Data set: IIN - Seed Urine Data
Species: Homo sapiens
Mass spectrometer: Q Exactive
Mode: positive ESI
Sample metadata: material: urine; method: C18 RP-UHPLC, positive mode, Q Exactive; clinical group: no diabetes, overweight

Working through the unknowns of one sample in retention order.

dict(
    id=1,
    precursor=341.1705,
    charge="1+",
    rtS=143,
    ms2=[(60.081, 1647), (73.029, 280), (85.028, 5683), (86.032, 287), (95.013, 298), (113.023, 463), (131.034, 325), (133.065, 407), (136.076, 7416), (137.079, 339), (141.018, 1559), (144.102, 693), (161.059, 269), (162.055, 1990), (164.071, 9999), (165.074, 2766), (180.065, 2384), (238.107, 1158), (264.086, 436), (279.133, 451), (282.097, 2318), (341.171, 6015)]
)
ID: Best ion formula, uncertain: C16H25N2O6+. (p = 0.66).
Annotated peaks: m/z 341.171 precursor; m/z 282.097 C13H16NO6+ loss of C3H9N; m/z 279.133 C14H19N2O4+ loss of C2H6O2; m/z 264.086 C13H14NO5+ loss of C3H11NO; m/z 238.107 C12H16NO4+; m/z 180.065 C9H10NO3+; m/z 164.071 C9H10NO2+; m/z 162.055 C9H8NO2+; m/z 144.102 C7H14NO2+; m/z 141.018 C6H5O4+; m/z 136.076 C8H10NO+; m/z 133.065 C9H9O+; m/z 113.023 C5H5O3+; m/z 85.028 C4H5O2+; m/z 60.081 C3H10N+

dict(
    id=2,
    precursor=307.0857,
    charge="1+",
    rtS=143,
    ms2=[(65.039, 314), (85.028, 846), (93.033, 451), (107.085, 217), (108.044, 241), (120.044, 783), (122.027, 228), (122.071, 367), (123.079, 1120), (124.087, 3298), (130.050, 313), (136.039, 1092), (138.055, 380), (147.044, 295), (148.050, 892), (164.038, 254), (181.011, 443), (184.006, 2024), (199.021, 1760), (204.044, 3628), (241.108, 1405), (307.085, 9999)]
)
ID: [M+H]+ of C13H14N4O3S, probably Cc1cc(C)nc(NS(=O)(=O)c2ccc(NC=O)cc2)n1. Likely class: Benzene and substituted derivatives. (p = 0.70).
Possible structures for C13H14N4O3S [M+H]+ (probability): 0.70 Cc1cc(C)nc(NS(=O)(=O)c2ccc(NC=O)cc2)n1; 0.30 none of these
Annotated peaks: m/z 307.085 precursor; m/z 241.108 C13H13N4O+ loss of H2O2S; m/z 204.044 C6H10N3O3S+; m/z 184.006 C7H6NO3S+; m/z 164.038 C5H10NO3S+; m/z 148.050 C7H6N3O+; m/z 147.044 C9H7O2+; m/z 138.055 C7H8NO2+; m/z 136.039 C7H6NO2+; m/z 130.050 C5H8NO3+; m/z 124.087 C6H10N3+; m/z 123.079 C6H9N3+•; m/z 122.071 C6H8N3+; m/z 122.027 C3H8NO2S+; m/z 120.044 C7H6NO+; m/z 108.044 C6H6NO+; m/z 107.085 C8H11+; m/z 93.033 C6H5O+; m/z 85.028 C4H5O2+; m/z 65.039 C5H5+

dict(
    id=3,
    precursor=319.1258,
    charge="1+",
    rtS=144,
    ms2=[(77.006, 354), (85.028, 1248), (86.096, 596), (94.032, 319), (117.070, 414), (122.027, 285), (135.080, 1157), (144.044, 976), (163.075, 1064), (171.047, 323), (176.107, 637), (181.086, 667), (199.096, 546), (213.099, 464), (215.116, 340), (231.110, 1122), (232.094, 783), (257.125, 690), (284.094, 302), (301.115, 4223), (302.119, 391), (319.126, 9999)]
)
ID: Ion C14H20N2NaO5+, likely [M+Na]+ of C14H20N2O5; structure open. (p = 0.83).
Possible structures for C14H20N2O5 [M+Na]+ (probability): 0.13 CC(=O)NC(CCCCn1c(C=O)ccc1CO)C(=O)O (in silico); 0.10 CC=CC1CC(C(=O)O)N2C(=O)CC(O)C(NC(C)=O)C12; 0.77 none of these
Annotated peaks: m/z 319.126 precursor; m/z 301.115 C14H18N2NaO4+ loss of H2O; m/z 257.125 C13H18N2NaO2+ loss of CH2O3; m/z 232.094 C11H15NNaO3+ loss of C3H5NO2; m/z 231.110 C11H16N2NaO2+ loss of C3H4O3; m/z 215.116 C11H16N2NaO+; m/z 213.099 C11H14N2NaO+; m/z 199.096 C10H15O4+; m/z 181.086 C10H13O3+; m/z 176.107 C11H14NO+; m/z 163.075 C10H11O2+; m/z 144.044 C9H6NO+; m/z 135.080 C9H11O+; m/z 117.070 C9H9+; m/z 86.096 C5H12N+; m/z 85.028 C4H5O2+

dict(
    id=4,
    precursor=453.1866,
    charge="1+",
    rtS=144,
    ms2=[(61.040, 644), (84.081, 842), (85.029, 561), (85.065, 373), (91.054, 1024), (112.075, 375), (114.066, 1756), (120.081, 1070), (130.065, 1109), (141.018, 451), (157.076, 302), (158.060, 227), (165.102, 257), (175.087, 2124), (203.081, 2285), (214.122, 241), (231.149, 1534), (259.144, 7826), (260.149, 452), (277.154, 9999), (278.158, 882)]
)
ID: Best ion formula, uncertain: C21H29N2O9+. (p = 0.54).
Annotated peaks: m/z 277.154 C15H21N2O3+; m/z 259.144 C15H19N2O2+; m/z 231.149 C14H19N2O+; m/z 203.081 C11H11N2O2+; m/z 175.087 C10H11N2O+; m/z 141.018 C6H5O4+; m/z 130.065 C9H8N+; m/z 120.081 C8H10N+; m/z 91.054 C7H7+; m/z 85.029 C4H5O2+; m/z 84.081 C5H10N+

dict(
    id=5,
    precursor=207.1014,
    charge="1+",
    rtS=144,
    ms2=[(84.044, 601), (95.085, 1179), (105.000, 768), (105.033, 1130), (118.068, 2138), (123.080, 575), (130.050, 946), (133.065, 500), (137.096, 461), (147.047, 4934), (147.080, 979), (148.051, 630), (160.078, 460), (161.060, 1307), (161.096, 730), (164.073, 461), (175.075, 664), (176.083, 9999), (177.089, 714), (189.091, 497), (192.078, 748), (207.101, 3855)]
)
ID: Ion C12H15O3+, likely [M+H]+ of C12H14O3; structure open. (p = 0.71).
Possible structures (probability): 0.19 3,4,5-Trimethoxycinnamyl alcohol, COc1cc(C=CCO)cc(OC)c1OC as [M+H-H2O]+; 0.08 7,8-dimethoxy-1,2-dihydro-3-benzoxepine, COc1cc2c(cc1OC)CCOC=C2 as [M+H]+; 0.04 6,7-dimethoxy-3-methyl-1H-isochromene, COc1cc2c(cc1OC)COC(C)=C2 as [M+H]+; 0.69 none of these
Annotated peaks: m/z 207.101 precursor; m/z 189.091 C12H13O2+ loss of H2O; m/z 176.083 C11H12O2+•; m/z 175.075 C11H11O2+ loss of CH4O; m/z 161.096 C11H13O+ loss of CH2O2; m/z 161.060 C10H9O2+ loss of C2H6O; m/z 147.080 C10H11O+ loss of C2H4O2; m/z 137.096 C9H13O+ loss of C3H2O2; m/z 133.065 C9H9O+ loss of C3H6O2; m/z 123.080 C8H11O+ loss of C4H4O2; m/z 105.033 C7H5O+; m/z 95.085 C7H11+

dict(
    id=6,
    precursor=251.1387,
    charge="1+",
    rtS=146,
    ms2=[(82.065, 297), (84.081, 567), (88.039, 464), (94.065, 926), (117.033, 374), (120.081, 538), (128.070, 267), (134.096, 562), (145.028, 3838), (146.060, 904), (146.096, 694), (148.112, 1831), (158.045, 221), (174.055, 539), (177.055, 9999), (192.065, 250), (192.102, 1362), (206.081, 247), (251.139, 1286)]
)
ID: Best ion formula, uncertain: C13H19N2O3+. (p = 0.67).
Possible structures for C13H18N2O3 [M+H]+ (probability): 0.33 COc1cc(C=CC(=O)NCCCN)ccc1O; 0.67 none of these
Annotated peaks: m/z 251.139 precursor; m/z 192.102 C11H14NO2+ loss of C2H5NO; m/z 177.055 C10H9O3+ loss of C3H10N2; m/z 174.055 C10H8NO2+ loss of C3H11NO; m/z 148.112 C10H14N+; m/z 146.096 C10H12N+; m/z 146.060 C9H8NO+; m/z 134.096 C9H12N+; m/z 120.081 C8H10N+; m/z 94.065 C6H8N+; m/z 88.039 C3H6NO2+; m/z 84.081 C5H10N+

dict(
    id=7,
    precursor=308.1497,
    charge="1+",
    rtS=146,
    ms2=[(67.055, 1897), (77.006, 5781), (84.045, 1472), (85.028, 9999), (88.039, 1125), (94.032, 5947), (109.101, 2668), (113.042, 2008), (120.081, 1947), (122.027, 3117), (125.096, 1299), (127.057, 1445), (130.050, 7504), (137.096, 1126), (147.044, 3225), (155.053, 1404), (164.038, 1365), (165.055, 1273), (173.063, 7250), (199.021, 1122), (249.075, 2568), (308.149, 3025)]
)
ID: Ion C16H22NO5+, likely [M+H]+ of C16H21NO5; structure open. (p = 0.76).
Annotated peaks: m/z 308.149 precursor; m/z 249.075 C13H13O5+ loss of C3H9N; m/z 165.055 C9H9O3+; m/z 147.044 C9H7O2+; m/z 137.096 C9H13O+; m/z 130.050 C5H8NO3+; m/z 125.096 C8H13O+; m/z 120.081 C8H10N+; m/z 109.101 C8H13+; m/z 88.039 C3H6NO2+; m/z 85.028 C4H5O2+; m/z 84.045 C4H6NO+; m/z 67.055 C5H7+

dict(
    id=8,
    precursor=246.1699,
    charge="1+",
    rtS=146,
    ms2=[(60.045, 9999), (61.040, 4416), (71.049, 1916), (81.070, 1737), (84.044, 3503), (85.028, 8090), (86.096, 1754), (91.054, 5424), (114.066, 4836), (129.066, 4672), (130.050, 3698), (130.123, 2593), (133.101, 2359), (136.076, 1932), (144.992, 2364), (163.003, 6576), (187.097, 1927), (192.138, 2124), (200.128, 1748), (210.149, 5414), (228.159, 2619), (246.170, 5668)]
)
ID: Best ion formula, uncertain: C12H24NO4+. (p = 0.86).
Annotated peaks: m/z 246.170 precursor; m/z 228.159 C12H22NO3+ loss of H2O; m/z 210.149 C12H20NO2+ loss of 2 H2O; m/z 200.128 C10H18NO3+ loss of C2H6O; m/z 192.138 C12H18NO+ loss of 3 H2O; m/z 187.097 C9H15O4+ loss of C3H9N; m/z 133.101 C10H13+; m/z 130.123 C7H16NO+; m/z 130.050 C5H8NO3+; m/z 91.054 C7H7+; m/z 86.096 C5H12N+; m/z 85.028 C4H5O2+; m/z 84.044 C4H6NO+; m/z 81.070 C6H9+; m/z 71.049 C4H7O+; m/z 60.045 C2H6NO+

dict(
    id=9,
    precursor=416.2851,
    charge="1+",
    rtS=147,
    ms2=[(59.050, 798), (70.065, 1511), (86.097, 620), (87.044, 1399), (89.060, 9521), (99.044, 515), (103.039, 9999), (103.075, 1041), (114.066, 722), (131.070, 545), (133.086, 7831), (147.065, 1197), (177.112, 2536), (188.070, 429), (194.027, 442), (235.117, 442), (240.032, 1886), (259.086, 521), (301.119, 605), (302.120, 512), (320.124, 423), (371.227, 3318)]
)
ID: Ion C18H42NO9+, likely [M+NH4]+ of C18H38O9; structure open. Likely class: Organooxygen compounds. (p = 0.75).
Annotated peaks: m/z 371.227 C16H35O9+ loss of C2H7N; m/z 177.112 C8H17O4+; m/z 147.065 C6H11O4+; m/z 133.086 C6H13O3+; m/z 131.070 C6H11O3+; m/z 103.075 C5H11O2+; m/z 103.039 C4H7O3+; m/z 99.044 C5H7O2+; m/z 89.060 C4H9O2+; m/z 87.044 C4H7O2+; m/z 59.050 C3H7O+

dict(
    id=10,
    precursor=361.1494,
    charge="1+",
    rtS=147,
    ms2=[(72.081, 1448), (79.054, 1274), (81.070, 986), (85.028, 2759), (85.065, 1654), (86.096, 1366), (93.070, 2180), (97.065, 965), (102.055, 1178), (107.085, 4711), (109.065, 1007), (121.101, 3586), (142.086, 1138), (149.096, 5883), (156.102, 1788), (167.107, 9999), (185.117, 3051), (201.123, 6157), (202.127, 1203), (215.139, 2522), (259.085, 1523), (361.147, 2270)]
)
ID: Losses from the precursor: C6H8O6 to 185.117. Small ions: 156.102 C8H14NO2+, 149.096 C10H13O+, 121.101 C9H13+, 109.065 C7H9O+, 107.085 C8H11+, 102.055 C4H8NO2+, 93.070 C7H9+, 86.096 C5H12N+, 85.065 C5H9O+, 85.028 C4H5O2+, 81.070 C6H9+, 79.054 C6H7+, 72.081 C4H10N+. Ranked ion formulas (unconfirmed): C17H21N4O5+ (score 0.29, explains 96%). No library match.

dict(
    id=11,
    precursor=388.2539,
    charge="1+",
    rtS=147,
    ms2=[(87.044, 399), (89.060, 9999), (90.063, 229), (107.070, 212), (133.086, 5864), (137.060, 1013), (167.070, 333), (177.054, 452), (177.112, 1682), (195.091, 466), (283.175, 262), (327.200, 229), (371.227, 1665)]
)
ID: [M+NH4]+ of C16H34O9, probably Octaethylene glycol, OCCOCCOCCOCCOCCOCCOCCOCCO. Likely class: Organooxygen compounds. (p = 0.89).
Possible structures for C16H34O9 [M+NH4]+ (probability): 0.89 Octaethylene glycol, OCCOCCOCCOCCOCCOCCOCCOCCO; 0.11 none of these
Annotated peaks: m/z 371.227 C16H35O9+ loss of NH3; m/z 177.112 C8H17O4+; m/z 177.054 C10H9O3+; m/z 137.060 C8H9O2+; m/z 133.086 C6H13O3+; m/z 89.060 C4H9O2+

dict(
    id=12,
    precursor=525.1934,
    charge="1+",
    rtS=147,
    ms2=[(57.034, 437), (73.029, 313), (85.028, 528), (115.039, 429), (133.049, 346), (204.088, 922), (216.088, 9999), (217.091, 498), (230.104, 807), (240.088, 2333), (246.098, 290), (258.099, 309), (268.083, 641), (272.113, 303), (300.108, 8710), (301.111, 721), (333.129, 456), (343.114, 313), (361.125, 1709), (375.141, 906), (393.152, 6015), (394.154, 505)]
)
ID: Tentatively COC(=O)NC(C(=O)OC)C(O)Cc1c(C)nc2n(C)c3c(ncn3C3OC(CO)C(O)C3O)c(=O)n12 (C21H28N6O10, [M+H]+). Likely class: Purine nucleosides. (p = 0.59).
Possible structures for C21H28N6O10 [M+H]+ (probability): 0.59 COC(=O)NC(C(=O)OC)C(O)Cc1c(C)nc2n(C)c3c(ncn3C3OC(CO)C(O)C3O)c(=O)n12; 0.41 none of these
Annotated peaks: m/z 393.152 C16H21N6O6+; m/z 230.104 C11H12N5O+; m/z 216.088 C10H10N5O+; m/z 204.088 C9H10N5O+; m/z 115.039 C5H7O3+; m/z 85.028 C4H5O2+; m/z 57.034 C3H5O+

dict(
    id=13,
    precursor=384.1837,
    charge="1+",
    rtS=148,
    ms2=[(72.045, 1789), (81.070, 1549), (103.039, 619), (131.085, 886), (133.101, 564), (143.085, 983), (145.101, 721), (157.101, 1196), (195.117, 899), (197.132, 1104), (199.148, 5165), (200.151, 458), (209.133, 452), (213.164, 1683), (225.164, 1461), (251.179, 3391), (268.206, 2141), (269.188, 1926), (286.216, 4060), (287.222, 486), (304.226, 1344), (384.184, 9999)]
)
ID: Ion C19H30NO5S+, likely [M+H]+ of C19H29NO5S; structure open. Likely class: Steroids and steroid derivatives. (p = 0.86).
Annotated peaks: m/z 384.184 precursor; m/z 304.226 C19H30NO2+ loss of SO3; m/z 286.216 C19H28NO+ loss of H2O4S; m/z 225.164 C17H21+; m/z 213.164 C16H21+; m/z 209.133 C16H17+; m/z 199.148 C15H19+; m/z 197.132 C15H17+; m/z 195.117 C15H15+; m/z 157.101 C12H13+; m/z 145.101 C11H13+; m/z 143.085 C11H11+; m/z 133.101 C10H13+; m/z 131.085 C10H11+; m/z 103.039 C4H7O3+; m/z 81.070 C6H9+; m/z 72.045 C3H6NO+

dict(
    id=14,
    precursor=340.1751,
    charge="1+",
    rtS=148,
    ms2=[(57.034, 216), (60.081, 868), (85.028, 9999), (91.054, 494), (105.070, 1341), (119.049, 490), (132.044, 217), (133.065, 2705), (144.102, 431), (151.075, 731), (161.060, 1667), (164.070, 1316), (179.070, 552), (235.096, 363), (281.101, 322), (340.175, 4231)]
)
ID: A weak lead: CAR 10:4;O2, C17H25NO6, [M+H]+. (p = 0.54).
Annotated peaks: m/z 340.175 precursor; m/z 179.070 C10H11O3+; m/z 164.070 C9H10NO2+; m/z 161.060 C10H9O2+; m/z 151.075 C9H11O2+; m/z 144.102 C7H14NO2+; m/z 133.065 C9H9O+; m/z 119.049 C8H7O+; m/z 105.070 C8H9+; m/z 91.054 C7H7+; m/z 85.028 C4H5O2+; m/z 60.081 C3H10N+

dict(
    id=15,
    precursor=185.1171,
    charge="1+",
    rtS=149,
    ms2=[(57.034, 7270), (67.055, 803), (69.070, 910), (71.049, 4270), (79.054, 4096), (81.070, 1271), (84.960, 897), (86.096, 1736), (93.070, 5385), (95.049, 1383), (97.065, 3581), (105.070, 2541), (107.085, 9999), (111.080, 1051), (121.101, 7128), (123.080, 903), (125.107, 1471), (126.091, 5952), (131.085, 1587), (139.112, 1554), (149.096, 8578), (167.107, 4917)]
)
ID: Losses from the precursor: H2O to 167.107, 2 H2O to 149.096, 3 H2O to 131.085, CH2O2 + H2O to 121.101. Small ions: 139.112 C9H15O+, 126.091 C7H12NO+, 125.107 C7H13N2+, 123.080 C8H11O+, 121.101 C9H13+, 111.080 C7H11O+, 107.085 C8H11+, 97.065 C6H9O+, 95.049 C6H7O+, 93.070 C7H9+, 81.070 C6H9+, 79.054 C6H7+, 71.049 C4H7O+, 69.070 C5H9+, 67.055 C5H7+, 57.034 C3H5O+. Formula: undetermined. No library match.

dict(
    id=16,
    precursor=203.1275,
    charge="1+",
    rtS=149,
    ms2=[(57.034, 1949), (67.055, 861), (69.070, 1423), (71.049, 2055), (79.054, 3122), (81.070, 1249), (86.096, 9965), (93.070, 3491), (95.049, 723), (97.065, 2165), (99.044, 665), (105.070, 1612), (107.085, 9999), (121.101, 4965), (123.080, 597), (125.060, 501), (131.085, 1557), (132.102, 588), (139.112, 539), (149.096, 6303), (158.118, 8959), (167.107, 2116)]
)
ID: Losses from the precursor: 2 H2O to 167.107, 3 H2O to 149.096. Small ions: 158.118 C8H16NO2+, 139.112 C9H15O+, 132.102 C6H14NO2+, 99.044 C5H7O2+, 97.065 C6H9O+, 86.096 C5H12N+, 81.070 C6H9+, 71.049 C4H7O+, 69.070 C5H9+, 67.055 C5H7+, 57.034 C3H5O+. Often a marker: 86.096 (leucine or isoleucine immonium); isomers are possible. Formula: undetermined. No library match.

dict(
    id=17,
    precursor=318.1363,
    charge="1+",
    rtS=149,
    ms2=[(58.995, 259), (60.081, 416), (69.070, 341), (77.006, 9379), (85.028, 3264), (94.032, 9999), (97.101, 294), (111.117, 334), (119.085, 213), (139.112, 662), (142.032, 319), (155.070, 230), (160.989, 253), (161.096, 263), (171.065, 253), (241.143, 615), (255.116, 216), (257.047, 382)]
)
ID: Ranked ion formulas (unconfirmed): C14H24NO5S+ (score 0.73, explains 88%). The first would be C14H23NO5S as [M+H]+. Assuming C14H24NO5S+: peaks explained: 241.143 C13H21O4+, 139.112 C9H15O+, 94.032 C2H8NOS+, 85.028 C4H5O2+, 77.006 C2H5OS+, 60.081 C3H10N+. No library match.

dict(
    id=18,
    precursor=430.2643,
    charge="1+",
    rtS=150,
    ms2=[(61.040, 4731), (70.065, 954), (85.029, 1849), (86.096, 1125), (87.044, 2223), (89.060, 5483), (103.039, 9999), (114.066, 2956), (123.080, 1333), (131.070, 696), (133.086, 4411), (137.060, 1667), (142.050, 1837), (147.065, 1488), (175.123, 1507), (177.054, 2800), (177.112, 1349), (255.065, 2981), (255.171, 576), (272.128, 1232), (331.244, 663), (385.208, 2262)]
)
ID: Tentatively CCOC(=O)COCCOCCOCCOCCOCCOCCOCCO (C18H36O10, [M+NH4]+). Likely class: Carboxylic acids and derivatives. A better scan would help confirm this. (p = 0.63).
Possible structures for C18H36O10 [M+NH4]+ (probability): 0.63 CCOC(=O)COCCOCCOCCOCCOCCOCCOCCO; 0.05 COC(=O)CCOCCOCCOCCOCCOCCOCCOCCO; 0.32 none of these
Annotated peaks: m/z 385.208 C16H33O10+ loss of C2H7N; m/z 177.112 C8H17O4+; m/z 177.054 C10H9O3+; m/z 147.065 C6H11O4+; m/z 137.060 C8H9O2+; m/z 133.086 C6H13O3+; m/z 131.070 C6H11O3+; m/z 123.080 C8H11O+; m/z 103.039 C4H7O3+; m/z 89.060 C4H9O2+; m/z 87.044 C4H7O2+; m/z 85.029 C4H5O2+

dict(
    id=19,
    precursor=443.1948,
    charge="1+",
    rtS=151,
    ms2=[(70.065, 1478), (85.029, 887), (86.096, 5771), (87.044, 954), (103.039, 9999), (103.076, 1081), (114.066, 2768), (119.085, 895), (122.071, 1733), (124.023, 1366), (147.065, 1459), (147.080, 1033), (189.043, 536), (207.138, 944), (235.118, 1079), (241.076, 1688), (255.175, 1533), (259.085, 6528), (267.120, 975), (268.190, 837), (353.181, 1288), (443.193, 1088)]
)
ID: Small ions: 122.071 C6H8N3+, 119.085 C9H11+, 103.076 C5H11O2+, 103.039 C4H7O3+, 87.044 C4H7O2+, 86.096 C5H12N+, 85.029 C4H5O2+, 70.065 C4H8N+. Often a marker: 86.096 (leucine or isoleucine immonium); isomers are possible. Ranked ion formulas (unconfirmed): C19H31N4O6S+ (score 0.20, explains 96%). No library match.

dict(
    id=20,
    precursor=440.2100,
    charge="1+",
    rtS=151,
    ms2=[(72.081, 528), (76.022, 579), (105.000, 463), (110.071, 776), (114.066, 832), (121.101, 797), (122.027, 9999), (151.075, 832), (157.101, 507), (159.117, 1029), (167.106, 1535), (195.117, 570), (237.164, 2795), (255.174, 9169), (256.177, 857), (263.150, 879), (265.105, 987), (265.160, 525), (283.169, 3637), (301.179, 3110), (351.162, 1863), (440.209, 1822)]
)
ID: Best ion formula, uncertain: C22H34NO6S+. (p = 0.68).
Annotated peaks: m/z 440.209 precursor; m/z 351.162 C19H27O4S+ loss of C3H7NO2; m/z 301.179 C19H25O3+; m/z 283.169 C19H23O2+; m/z 263.150 C12H23O6+; m/z 255.174 C18H23O+; m/z 237.164 C18H21+; m/z 195.117 C15H15+; m/z 167.106 C10H15O2+; m/z 159.117 C12H15+; m/z 157.101 C12H13+; m/z 151.075 C9H11O2+; m/z 122.027 C3H8NO2S+; m/z 121.101 C9H13+; m/z 105.000 C3H5O2S+; m/z 76.022 C2H6NS+; m/z 72.081 C4H10N+

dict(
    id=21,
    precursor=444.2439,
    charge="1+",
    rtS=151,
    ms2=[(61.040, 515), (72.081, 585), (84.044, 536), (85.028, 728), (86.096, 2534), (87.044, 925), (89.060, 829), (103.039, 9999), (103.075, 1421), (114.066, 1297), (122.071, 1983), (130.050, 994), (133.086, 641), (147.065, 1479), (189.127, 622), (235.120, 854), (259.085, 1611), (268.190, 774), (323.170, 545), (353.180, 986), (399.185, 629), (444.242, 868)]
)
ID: Best ion formula, uncertain: C18H38NO11+. (p = 0.54).
Annotated peaks: m/z 444.242 precursor; m/z 399.185 C16H31O11+ loss of C2H7N; m/z 353.180 C15H29O9+ loss of C3H9NO2; m/z 323.170 C14H27O8+; m/z 268.190 C15H26NO3+; m/z 189.127 C13H17O+; m/z 147.065 C6H11O4+; m/z 133.086 C6H13O3+; m/z 103.075 C5H11O2+; m/z 103.039 C4H7O3+; m/z 89.060 C4H9O2+; m/z 87.044 C4H7O2+; m/z 85.028 C4H5O2+

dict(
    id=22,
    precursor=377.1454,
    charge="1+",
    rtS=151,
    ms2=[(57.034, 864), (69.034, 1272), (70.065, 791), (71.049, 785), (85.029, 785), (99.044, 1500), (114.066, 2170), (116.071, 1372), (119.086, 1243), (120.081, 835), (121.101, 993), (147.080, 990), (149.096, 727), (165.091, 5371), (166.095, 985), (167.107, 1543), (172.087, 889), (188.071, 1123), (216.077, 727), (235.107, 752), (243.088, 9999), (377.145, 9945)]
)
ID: [M+H]+ of C17H20N4O6, probably Riboflavin, Cc1cc2nc3c(=O)[nH]c(=O)nc-3n(CC(O)C(O)C(O)CO)c2cc1C. Likely class: Pteridines and derivatives. (p = 0.76).
Possible structures for C17H20N4O6 [M+H]+ (probability): 0.76 Riboflavin, Cc1cc2nc3c(=O)[nH]c(=O)nc-3n(CC(O)C(O)C(O)CO)c2cc1C; 0.05 Cc1cc2nc3[nH]c(=O)n(CC(O)C(O)C(O)CO)c(=O)c3nc2cc1C; 0.05 Cc1cc2nc(-c3nnco3)c(=O)n(CC(O)C(O)C(O)CO)c2cc1C; 0.04 Cc1cccc2c1nc1c(=O)n(C)c(=O)nc-1n2CC(O)C(O)C(O)CO; 0.10 none of these
Annotated peaks: m/z 377.145 precursor; m/z 243.088 C12H11N4O2+; m/z 235.107 C12H15N2O3+; m/z 216.077 C11H10N3O2+; m/z 188.071 C11H10NO2+; m/z 172.087 C10H10N3+; m/z 167.107 C10H15O2+; m/z 165.091 C10H13O2+; m/z 149.096 C10H13O+; m/z 147.080 C10H11O+; m/z 121.101 C9H13+; m/z 120.081 C8H10N+; m/z 119.086 C9H11+; m/z 116.071 C5H10NO2+; m/z 114.066 C4H8N3O+; m/z 99.044 C5H7O2+; m/z 85.029 C4H5O2+; m/z 71.049 C4H7O+; m/z 70.065 C4H8N+; m/z 69.034 C4H5O+; m/z 57.034 C3H5O+
